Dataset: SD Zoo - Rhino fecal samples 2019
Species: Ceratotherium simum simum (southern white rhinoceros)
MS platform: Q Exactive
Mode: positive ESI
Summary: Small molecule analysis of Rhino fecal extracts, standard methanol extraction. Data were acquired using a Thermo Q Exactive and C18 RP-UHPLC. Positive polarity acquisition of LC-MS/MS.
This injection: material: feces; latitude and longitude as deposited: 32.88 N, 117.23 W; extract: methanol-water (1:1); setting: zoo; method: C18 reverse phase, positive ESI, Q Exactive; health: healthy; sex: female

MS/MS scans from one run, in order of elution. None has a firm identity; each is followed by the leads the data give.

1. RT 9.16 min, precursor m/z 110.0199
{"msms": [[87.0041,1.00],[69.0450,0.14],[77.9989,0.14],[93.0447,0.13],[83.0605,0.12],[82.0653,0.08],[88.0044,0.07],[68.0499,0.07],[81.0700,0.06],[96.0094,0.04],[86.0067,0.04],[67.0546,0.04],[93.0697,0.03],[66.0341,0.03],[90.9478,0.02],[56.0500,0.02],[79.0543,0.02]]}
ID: Not annotated.

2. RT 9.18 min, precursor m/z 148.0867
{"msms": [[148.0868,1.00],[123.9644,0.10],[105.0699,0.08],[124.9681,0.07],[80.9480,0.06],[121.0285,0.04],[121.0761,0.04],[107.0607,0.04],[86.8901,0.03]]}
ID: Tentative composition C8H10N3+. A better scan would help confirm this.

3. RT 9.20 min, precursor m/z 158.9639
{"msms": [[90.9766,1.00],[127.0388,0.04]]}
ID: Reads as inorganic or metal-containing ion. A better scan would help confirm this.

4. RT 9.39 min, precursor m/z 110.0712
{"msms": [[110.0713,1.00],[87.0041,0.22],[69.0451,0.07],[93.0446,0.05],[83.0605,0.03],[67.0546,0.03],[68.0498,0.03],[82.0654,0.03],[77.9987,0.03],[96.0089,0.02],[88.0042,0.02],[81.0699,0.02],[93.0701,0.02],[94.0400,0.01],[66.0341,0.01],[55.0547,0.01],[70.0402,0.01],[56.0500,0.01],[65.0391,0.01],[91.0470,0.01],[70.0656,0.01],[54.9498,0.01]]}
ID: Composition C5H8N3+; not identified further.

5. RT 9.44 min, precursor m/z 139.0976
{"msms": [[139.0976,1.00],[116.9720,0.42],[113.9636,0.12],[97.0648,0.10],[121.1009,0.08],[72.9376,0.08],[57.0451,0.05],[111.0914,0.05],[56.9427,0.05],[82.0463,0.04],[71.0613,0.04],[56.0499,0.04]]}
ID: Tentative composition C6H11N4+.

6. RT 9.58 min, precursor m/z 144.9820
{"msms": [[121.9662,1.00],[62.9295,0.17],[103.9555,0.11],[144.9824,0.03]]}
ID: Reads as inorganic or metal-containing ion.

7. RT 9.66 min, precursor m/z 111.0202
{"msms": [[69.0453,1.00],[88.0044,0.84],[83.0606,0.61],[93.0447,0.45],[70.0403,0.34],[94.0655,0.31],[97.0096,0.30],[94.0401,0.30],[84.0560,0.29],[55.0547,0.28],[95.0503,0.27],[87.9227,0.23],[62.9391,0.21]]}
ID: Unknown.

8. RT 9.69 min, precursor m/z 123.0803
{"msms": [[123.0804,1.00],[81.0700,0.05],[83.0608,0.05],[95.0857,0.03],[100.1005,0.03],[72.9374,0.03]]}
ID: Likely formula C8H10O ([M+H]+, ion C8H11O+).
